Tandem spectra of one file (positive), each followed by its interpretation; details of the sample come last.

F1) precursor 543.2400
- ++++ (60-100%): 187.108 [C8H15N2O3+] 357.177
- +++ (25-60%): 171.076 [C7H11N2O3+]
- ++ (5-25%): 86.060 [C4H8NO+] 127.087 143.081 [C6H11N2O2+] 155.082 189.087 [C7H13N2O4+] 244.129 [C10H18N3O4+] 373.170
Call: Likely formula C22H34N6O10 ([M+H]+, ion C22H35N6O10+). Estimated probability 0.74. Retention 34 s.
Chance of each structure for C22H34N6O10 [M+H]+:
- CC(NC(=O)CNC(=O)C(CCC(=O)O)NC(=O)C1CCCN1C(=O)CNC(=O)C1CC(O)CN1)C(=O)O (in silico): 0.15
- none of these: 0.85

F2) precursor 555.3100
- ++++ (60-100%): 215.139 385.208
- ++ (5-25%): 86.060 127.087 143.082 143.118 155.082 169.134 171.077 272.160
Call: By mass alone: 171.077 C7H11N2O3+, 169.134 C9H17N2O+, 143.118 C7H15N2O+, 143.082 C6H11N2O2+, 86.060 C4H8NO+. Formula candidates: C28H47N2O7S+ (score 0.26, explains 98%). Retention 121 s.

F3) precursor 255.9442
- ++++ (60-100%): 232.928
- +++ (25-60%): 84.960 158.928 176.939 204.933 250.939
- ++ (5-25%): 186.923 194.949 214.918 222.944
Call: Likely inorganic or metal-containing ion. Estimated probability 0.80. Retention 467 s.

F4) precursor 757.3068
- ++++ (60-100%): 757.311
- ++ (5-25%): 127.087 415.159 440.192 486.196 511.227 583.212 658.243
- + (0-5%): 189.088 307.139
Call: No confident match or formula. Retention 131 s.

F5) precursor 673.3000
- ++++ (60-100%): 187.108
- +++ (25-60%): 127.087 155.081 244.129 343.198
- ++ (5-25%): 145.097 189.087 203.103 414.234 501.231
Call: By mass alone: 145.097 C6H13N2O2+. Retention 36 s.

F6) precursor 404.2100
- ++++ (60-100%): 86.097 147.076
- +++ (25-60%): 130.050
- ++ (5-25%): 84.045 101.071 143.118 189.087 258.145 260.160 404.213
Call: By mass alone: 147.076 C5H11N2O3+, 143.118 C7H15N2O+, 130.050 C5H8NO3+, 101.071 C4H9N2O+, 86.097 C5H12N+, 84.045 C4H6NO+. Often a marker: 86.097 (leucine or isoleucine immonium); isomers are possible. Retention 35 s.

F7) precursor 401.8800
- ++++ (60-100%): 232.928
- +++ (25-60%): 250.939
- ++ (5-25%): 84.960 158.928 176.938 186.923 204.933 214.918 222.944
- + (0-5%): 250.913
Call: Likely inorganic or metal-containing ion. Estimated probability 0.80. Retention 467 s.

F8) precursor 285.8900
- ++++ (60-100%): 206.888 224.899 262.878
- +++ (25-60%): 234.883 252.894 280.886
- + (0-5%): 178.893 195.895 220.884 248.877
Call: Likely inorganic or metal-containing ion. Estimated probability 0.80. Retention 468 s.

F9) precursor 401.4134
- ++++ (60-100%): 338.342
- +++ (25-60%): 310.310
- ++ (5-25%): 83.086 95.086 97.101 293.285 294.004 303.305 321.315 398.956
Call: By mass alone: 97.101 C7H13+, 95.086 C7H11+, 83.086 C6H11+. Retention 339 s.

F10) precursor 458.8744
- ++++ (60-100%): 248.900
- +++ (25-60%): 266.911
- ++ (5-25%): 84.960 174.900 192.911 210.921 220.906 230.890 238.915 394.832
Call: Likely inorganic or metal-containing ion. Estimated probability 0.80. Retention 469 s.

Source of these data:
Source: Pseudomonas sp. 1606 and Bacillus
Acquired on: Q Exactive
Preparation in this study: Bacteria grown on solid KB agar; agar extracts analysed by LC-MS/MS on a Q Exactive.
Time: 24 h
Title: Pseud Bac interaction
Keywords: Bacterial interactions
